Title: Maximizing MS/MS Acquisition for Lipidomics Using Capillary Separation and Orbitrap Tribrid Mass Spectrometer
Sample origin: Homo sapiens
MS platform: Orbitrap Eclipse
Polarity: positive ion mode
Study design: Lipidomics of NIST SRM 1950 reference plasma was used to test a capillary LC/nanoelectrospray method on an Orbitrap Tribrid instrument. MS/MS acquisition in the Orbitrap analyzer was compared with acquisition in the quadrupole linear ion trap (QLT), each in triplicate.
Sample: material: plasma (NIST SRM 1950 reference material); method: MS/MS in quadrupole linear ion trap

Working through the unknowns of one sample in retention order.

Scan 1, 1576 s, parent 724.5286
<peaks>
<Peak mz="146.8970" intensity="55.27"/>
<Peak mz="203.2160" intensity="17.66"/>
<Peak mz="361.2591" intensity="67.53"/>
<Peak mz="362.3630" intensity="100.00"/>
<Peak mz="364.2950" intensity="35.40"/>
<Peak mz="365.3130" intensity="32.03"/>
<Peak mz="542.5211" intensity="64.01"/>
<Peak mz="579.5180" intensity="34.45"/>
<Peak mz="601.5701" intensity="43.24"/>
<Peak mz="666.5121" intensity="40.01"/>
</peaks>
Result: The ion is C41H75NO7P+. A better scan would help confirm this. Much of the strong signal is not assigned to this ion.

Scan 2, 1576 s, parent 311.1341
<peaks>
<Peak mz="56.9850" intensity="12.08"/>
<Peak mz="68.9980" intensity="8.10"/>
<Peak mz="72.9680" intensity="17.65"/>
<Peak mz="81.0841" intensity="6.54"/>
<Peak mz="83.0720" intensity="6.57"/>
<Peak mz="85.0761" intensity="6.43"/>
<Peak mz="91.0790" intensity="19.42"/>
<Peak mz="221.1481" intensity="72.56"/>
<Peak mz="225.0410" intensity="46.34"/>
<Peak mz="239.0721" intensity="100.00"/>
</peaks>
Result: Reads as siloxane background ion. A better scan would help confirm this.

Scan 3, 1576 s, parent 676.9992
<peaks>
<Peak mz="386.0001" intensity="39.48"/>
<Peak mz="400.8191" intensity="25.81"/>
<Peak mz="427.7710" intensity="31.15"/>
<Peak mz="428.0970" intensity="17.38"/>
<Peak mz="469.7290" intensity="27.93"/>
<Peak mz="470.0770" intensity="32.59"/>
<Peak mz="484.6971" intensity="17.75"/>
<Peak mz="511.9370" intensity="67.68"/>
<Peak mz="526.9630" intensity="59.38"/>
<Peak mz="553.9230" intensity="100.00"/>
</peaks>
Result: Reads as inorganic or metal-containing ion.

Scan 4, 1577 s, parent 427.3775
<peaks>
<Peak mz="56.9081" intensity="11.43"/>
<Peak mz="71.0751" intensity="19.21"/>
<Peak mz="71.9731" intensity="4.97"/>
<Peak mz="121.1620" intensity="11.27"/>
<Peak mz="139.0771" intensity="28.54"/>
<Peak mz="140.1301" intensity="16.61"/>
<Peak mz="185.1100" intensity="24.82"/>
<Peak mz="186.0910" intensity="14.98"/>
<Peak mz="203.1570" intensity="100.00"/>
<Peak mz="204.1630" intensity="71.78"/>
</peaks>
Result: Ion formula probably C26H51O4+. A better scan would help confirm this. Much of the strong signal is not assigned to this ion.

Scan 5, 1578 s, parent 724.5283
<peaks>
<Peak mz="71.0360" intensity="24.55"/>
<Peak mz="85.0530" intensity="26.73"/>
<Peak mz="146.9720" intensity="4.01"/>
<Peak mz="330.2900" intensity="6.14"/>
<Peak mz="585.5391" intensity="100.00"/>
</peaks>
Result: Tentatively the lipid PE 36:3 (C41H76NO8P, [M+H-H2O]+).

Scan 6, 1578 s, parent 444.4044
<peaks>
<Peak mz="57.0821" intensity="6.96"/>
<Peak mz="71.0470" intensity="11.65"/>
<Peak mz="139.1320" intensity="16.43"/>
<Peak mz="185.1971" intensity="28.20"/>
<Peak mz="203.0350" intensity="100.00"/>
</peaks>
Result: Ion formula probably C26H54NO4+.

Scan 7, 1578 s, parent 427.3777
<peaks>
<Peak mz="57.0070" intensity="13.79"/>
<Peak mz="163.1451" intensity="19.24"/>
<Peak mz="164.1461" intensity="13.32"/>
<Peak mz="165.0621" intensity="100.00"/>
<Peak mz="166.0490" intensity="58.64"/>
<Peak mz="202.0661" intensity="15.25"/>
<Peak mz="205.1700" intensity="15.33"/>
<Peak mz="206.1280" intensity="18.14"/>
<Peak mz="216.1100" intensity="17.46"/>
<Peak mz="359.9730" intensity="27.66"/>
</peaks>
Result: The ion is C26H51O4+. A better scan would help confirm this. Much of the strong signal is not assigned to this ion.

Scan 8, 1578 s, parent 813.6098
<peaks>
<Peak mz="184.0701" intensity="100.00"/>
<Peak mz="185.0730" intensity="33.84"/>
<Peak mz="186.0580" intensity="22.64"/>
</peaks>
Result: Ion formula probably C45H86N2O8P+.

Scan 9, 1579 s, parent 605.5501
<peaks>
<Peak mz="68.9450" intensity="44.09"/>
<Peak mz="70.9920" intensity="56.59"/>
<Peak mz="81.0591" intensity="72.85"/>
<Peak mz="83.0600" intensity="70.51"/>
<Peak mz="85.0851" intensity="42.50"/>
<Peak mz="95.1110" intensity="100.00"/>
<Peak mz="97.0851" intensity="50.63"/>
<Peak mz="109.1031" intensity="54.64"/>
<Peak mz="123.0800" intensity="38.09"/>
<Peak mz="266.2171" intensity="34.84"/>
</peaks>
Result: Ion formula probably C39H73O4+. A better scan would help confirm this. Much of the strong signal is not assigned to this ion.

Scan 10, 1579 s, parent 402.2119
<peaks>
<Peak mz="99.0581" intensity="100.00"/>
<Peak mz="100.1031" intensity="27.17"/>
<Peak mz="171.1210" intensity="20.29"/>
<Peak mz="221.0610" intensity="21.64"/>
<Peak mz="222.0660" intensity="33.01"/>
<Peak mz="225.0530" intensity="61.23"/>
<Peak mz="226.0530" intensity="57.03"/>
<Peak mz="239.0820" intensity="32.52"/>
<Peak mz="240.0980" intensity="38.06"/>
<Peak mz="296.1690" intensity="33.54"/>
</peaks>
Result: Reads as siloxane background ion. A better scan would help confirm this.

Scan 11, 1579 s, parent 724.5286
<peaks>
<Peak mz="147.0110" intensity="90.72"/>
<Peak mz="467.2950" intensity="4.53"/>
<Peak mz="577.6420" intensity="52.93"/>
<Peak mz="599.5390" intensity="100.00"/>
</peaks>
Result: Ion formula probably C41H75NO7P+. A better scan would help confirm this. Much of the strong signal is not assigned to this ion.

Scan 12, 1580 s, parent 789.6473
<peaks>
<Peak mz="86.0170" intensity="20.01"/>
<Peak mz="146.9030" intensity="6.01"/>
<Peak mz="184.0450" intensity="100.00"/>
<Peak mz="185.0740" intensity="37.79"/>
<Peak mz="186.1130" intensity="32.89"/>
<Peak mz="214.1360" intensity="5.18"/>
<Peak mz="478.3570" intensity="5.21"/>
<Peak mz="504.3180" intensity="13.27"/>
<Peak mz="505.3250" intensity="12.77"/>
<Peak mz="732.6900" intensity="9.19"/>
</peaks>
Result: Ion formula probably C44H90N2O7P+. A better scan would help confirm this.

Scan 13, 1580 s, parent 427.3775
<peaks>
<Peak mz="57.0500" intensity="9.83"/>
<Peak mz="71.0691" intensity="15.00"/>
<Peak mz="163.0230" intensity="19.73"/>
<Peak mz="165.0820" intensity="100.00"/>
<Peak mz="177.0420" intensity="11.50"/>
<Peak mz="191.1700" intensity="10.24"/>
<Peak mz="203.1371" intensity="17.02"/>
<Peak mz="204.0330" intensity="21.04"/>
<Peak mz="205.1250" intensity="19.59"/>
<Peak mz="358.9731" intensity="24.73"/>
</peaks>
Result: Ion formula probably C26H51O4+. A better scan would help confirm this. Much of the strong signal is not assigned to this ion.

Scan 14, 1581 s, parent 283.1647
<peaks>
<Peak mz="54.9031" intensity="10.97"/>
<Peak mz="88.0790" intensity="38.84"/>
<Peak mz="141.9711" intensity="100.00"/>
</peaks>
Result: Ion formula probably C14H23N2O4+. A better scan would help confirm this. Much of the strong signal is not assigned to this ion.

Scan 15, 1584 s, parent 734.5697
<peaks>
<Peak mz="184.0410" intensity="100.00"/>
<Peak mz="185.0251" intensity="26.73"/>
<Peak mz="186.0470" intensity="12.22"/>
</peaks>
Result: Ion formula probably C40H81NO8P+.

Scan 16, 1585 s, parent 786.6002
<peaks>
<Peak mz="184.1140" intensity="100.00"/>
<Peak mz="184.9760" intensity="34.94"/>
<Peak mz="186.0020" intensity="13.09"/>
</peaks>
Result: Ion formula probably C44H85NO8P+. Much of the strong signal is not assigned to this ion.

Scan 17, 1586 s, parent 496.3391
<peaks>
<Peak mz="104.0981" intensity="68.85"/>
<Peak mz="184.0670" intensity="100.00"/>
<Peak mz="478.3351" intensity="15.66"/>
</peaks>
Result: Ion formula probably C24H51NO7P+. Much of the strong signal is not assigned to this ion.

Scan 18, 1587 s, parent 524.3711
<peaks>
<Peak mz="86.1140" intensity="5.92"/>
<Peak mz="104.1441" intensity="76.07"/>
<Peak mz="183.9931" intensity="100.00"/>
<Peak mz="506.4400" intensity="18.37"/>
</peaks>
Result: The ion is C26H55NO7P+.

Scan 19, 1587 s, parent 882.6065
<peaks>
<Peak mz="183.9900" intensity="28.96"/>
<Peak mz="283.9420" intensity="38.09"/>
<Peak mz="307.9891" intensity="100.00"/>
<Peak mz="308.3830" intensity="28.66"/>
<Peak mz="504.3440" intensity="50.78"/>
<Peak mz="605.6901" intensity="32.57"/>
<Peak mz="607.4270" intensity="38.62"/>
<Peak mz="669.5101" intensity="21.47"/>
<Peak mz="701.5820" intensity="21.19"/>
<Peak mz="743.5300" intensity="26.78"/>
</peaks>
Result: Ion formula probably C45H89NO13P+. A better scan would help confirm this.

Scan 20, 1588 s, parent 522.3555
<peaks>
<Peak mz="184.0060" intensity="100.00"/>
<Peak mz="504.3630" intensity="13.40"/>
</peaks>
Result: Ion formula probably C26H53NO7P+.

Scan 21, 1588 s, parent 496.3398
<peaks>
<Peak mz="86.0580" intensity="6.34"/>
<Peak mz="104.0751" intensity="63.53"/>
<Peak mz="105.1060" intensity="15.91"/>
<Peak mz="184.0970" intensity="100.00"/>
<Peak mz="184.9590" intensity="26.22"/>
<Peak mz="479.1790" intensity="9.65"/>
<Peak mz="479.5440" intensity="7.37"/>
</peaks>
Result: Ion formula probably C24H51NO7P+.
Peak formulas, by exact mass: m/z 184.0970 C9H14NO3+

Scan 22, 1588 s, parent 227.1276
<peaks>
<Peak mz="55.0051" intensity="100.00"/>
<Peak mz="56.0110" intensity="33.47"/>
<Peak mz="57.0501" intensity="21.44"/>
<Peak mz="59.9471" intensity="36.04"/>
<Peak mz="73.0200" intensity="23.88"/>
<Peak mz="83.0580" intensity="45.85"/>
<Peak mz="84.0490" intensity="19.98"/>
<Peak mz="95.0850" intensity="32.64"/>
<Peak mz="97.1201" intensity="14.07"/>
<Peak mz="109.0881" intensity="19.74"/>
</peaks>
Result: The ion is C12H19O4+. A better scan would help confirm this. Much of the strong signal is not assigned to this ion.

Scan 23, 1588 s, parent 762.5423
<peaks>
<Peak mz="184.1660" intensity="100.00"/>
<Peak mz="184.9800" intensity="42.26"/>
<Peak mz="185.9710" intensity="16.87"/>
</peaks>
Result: Ion formula probably C44H77NO7P+. A better scan would help confirm this. Much of the strong signal is not assigned to this ion.

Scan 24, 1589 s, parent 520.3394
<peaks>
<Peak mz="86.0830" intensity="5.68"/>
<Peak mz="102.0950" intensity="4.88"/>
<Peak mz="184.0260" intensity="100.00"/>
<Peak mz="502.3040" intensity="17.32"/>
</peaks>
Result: Ion formula probably C26H51NO7P+. A better scan would help confirm this. Much of the strong signal is not assigned to this ion.

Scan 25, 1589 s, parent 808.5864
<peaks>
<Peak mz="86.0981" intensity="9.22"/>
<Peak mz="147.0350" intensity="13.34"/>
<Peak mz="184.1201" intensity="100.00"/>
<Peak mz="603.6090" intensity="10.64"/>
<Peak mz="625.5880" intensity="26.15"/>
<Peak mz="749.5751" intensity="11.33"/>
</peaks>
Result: Ion formula probably C46H83NO8P+. Much of the strong signal is not assigned to this ion.

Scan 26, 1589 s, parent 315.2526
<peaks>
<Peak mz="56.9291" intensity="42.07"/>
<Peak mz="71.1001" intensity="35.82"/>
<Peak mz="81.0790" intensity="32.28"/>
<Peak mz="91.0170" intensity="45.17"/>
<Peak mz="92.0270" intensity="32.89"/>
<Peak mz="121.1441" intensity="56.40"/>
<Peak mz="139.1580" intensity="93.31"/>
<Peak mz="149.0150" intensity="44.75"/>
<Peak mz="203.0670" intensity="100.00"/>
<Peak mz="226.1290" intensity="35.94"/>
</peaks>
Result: No confident formula. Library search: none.

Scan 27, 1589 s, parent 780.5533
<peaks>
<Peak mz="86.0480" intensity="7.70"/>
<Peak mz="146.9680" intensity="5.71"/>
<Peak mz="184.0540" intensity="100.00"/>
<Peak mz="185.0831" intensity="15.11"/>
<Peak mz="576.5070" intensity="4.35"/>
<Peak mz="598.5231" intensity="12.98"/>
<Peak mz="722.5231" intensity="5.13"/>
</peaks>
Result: Ion formula probably C42H80NNaO8P+. Another ion of the same compound would help confirm this.

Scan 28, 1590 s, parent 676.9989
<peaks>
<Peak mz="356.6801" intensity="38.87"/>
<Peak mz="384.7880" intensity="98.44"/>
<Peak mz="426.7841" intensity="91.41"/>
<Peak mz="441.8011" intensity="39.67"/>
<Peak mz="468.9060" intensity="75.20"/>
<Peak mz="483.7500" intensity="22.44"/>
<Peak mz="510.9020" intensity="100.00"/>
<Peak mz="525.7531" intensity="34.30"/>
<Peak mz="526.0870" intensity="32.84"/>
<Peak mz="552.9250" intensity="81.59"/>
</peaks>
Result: Reads as inorganic or metal-containing ion.

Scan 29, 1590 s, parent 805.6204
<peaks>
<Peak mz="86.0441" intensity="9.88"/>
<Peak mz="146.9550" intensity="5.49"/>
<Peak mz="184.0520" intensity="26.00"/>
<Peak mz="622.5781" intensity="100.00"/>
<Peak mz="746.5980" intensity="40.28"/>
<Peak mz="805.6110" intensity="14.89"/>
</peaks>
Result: Lipid SM 40:3;O2 (C45H87N2O6P, [M+Na]+); chains and positions are not fixed. A better scan would help confirm this.

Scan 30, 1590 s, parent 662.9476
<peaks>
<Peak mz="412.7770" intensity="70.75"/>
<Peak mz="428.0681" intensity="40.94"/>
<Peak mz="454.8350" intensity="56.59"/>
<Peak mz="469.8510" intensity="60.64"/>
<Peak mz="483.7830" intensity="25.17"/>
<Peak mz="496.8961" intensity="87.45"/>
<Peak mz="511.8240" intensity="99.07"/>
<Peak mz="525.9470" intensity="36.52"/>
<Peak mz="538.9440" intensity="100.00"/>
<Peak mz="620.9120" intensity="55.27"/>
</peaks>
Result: Reads as inorganic or metal-containing ion.

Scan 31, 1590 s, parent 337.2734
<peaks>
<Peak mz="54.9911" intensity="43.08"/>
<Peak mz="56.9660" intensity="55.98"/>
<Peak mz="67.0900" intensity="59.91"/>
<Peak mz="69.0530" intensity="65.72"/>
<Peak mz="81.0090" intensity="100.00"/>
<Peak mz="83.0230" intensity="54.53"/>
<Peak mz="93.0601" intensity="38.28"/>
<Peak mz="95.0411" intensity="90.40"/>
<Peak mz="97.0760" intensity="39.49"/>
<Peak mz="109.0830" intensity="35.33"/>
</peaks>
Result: No confident formula. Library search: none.

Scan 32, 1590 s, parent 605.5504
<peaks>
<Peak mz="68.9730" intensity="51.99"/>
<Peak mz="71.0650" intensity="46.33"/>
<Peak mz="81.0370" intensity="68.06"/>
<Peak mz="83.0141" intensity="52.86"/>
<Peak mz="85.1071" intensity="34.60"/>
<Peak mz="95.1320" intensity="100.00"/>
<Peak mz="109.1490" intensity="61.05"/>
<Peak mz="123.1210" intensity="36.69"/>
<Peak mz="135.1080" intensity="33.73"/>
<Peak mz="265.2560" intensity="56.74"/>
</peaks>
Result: Ion formula probably C39H73O4+.

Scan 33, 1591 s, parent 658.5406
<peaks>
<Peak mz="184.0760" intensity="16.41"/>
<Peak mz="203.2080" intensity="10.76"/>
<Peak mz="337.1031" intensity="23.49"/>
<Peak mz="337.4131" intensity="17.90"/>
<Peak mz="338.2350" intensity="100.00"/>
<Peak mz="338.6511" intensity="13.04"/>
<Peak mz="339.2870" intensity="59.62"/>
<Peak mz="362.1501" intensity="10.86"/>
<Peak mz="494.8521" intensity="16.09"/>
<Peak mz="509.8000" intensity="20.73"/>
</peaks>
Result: Ion formula probably C41H72NO5+.

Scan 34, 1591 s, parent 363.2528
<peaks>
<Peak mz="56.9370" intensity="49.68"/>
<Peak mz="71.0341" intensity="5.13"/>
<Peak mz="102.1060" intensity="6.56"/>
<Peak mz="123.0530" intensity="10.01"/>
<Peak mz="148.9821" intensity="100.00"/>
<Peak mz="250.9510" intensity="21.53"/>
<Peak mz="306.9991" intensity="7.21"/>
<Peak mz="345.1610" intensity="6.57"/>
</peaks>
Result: Ion formula probably C22H35O4+. Much of the strong signal is not assigned to this ion.
